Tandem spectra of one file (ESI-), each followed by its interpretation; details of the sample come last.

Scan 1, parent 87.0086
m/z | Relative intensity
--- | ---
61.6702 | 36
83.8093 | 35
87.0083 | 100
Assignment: Composition C3H3O3-; not identified further. Possibly formed in the source. Observed at 323 s. Collision energy 35.

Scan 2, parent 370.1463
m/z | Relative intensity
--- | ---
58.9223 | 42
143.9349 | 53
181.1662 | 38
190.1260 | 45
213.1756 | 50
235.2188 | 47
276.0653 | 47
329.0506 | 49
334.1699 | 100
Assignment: Composition C18H26Cl2N3O-; not identified further. Another ion of the same compound would help confirm this. Some main peaks are unassigned, so the spectrum may be mixed. Observed at 325 s. Collision energy 35.

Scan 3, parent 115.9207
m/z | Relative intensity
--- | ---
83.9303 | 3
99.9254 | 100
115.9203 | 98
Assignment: Likely inorganic or metal-containing ion. A better scan would help confirm this. Estimated probability 0.78. Observed at 330 s. Collision energy 35.

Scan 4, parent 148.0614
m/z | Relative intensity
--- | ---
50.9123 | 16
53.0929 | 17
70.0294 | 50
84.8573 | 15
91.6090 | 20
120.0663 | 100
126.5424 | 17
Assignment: Best ion formula, uncertain: C5H10NO4-. A better scan would help confirm this. Estimated probability 0.87. Observed at 327 s. Collision energy 35.
Peaks: 120.0663 C4H10NO3- loss of CO; 70.0294 C3H4NO- loss of C2H6O3

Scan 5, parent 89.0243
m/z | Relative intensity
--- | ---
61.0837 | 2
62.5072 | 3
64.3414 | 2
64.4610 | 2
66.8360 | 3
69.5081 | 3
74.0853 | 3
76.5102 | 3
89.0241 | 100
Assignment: Best ion formula, uncertain: C3H5O3-. A better scan would help confirm this. Observed at 330 s. Collision energy 35.

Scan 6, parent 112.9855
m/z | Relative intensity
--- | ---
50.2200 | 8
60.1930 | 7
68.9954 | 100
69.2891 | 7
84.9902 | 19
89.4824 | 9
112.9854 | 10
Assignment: Likely Trifluoroacetic acid, O=C(O)C(F)(F)F (C2HF3O2, [M-H]-). Estimated probability 0.81. Observed at 328 s. Collision energy 35.
Peaks: 112.9854 C2F3O2- precursor; 84.9902 CF3O- loss of CO; 68.9954 CF3- loss of CO2
Ranked candidates for C2HF3O2 [M-H]-: Trifluoroacetic acid, O=C(O)C(F)(F)F, p=0.81; none of these, p=0.19

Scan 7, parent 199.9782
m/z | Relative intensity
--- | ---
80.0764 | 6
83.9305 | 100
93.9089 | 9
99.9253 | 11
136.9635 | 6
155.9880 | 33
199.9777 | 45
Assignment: Likely inorganic or metal-containing ion. Estimated probability 0.80. Observed at 326 s. Collision energy 35.

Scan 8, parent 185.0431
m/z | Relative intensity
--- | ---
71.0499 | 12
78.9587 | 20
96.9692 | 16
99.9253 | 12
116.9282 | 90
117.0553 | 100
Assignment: Best ion formula, uncertain: C6H10NaO5-. Another ion of the same compound would help confirm this. Some main peaks are unassigned, so the spectrum may be mixed. Observed at 325 s. Collision energy 35.

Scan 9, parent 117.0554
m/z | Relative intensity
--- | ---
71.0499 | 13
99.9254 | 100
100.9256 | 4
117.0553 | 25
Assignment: Composition C5H9O3-; not identified further. A better scan would help confirm this. The spectrum may be mixed. Observed at 323 s. Collision energy 35.

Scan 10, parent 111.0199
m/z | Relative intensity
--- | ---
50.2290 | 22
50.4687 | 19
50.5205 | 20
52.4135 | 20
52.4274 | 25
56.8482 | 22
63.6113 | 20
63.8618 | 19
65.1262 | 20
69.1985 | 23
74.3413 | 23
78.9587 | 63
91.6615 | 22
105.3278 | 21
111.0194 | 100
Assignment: Composition C4H3N2O2-; not identified further. Possibly formed in the source. Some main peaks are unassigned, so the spectrum may be mixed. Observed at 322 s. Collision energy 35.

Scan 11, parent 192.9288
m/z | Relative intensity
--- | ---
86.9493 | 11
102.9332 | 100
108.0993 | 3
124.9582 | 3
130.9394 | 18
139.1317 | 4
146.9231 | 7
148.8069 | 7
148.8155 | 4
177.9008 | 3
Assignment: Likely inorganic or metal-containing ion. Estimated probability 0.80. Observed at 324 s. Collision energy 35.

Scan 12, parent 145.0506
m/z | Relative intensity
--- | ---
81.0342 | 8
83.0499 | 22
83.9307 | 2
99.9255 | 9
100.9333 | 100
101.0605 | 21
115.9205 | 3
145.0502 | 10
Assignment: Composition C6H9O4-; not identified further. Some main peaks are unassigned, so the spectrum may be mixed. Observed at 329 s. Collision energy 35.

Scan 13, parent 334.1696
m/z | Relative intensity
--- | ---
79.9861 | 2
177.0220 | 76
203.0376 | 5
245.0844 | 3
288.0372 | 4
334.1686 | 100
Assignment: Likely Hydroxychloroquine, CCN(CCO)CCCC(C)Nc1ccnc2cc(Cl)ccc12 (C18H26ClN3O, [M-H]-). Likely class: Quinolines and derivatives. Estimated probability 0.83. Observed at 326 s. Collision energy 35.
Peaks: 334.1686 C18H25ClN3O- precursor; 203.0376 C11H8ClN2- (piece *C(C)Nc1ccnc2cc(Cl)ccc12); 177.0220 C9H6ClN2- (piece *Nc1ccnc2cc(Cl)ccc12)
Ranked candidates for C18H26ClN3O [M-H]-: Hydroxychloroquine, CCN(CCO)CCCC(C)Nc1ccnc2cc(Cl)ccc12, p=0.83; CC[N+]([O-])(CC)CCCC(C)Nc1ccnc2cc(Cl)ccc12, p=0.04; none of these, p=0.13

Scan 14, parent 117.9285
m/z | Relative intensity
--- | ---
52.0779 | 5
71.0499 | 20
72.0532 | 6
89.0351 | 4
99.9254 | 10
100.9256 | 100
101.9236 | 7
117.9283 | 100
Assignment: Likely inorganic or metal-containing ion. A better scan would help confirm this. Estimated probability 0.78. Observed at 325 s. Collision energy 35.

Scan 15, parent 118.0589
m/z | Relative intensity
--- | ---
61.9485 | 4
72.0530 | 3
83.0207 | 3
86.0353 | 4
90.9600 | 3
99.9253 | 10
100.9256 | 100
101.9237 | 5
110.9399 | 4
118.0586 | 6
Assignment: Best ion formula, uncertain: C5H9O3-. What was isolated is the M+1 isotope of that ion. The spectrum may be mixed. Observed at 329 s. Collision energy 35.

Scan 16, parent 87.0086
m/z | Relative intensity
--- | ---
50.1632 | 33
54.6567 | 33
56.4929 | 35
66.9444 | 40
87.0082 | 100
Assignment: Composition C3H3O3-; not identified further. Possibly formed in the source. Some main peaks are unassigned, so the spectrum may be mixed. Observed at 329 s. Collision energy 35.

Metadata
Organism or sample type: Homo sapiens
Mass spectrometer: Thermo Fusion Tribrid Orbitrap
Clinical group: ulcerative colitis
Material: colon biopsy
Treatment: after FMT-AID
Sample: factor: Post-FMT; sample source: Biopsy; chromatography: Reversed phase; ACQUITY UPLC CSH C18 (100 x 1 mm, 1.7 um)
Dataset: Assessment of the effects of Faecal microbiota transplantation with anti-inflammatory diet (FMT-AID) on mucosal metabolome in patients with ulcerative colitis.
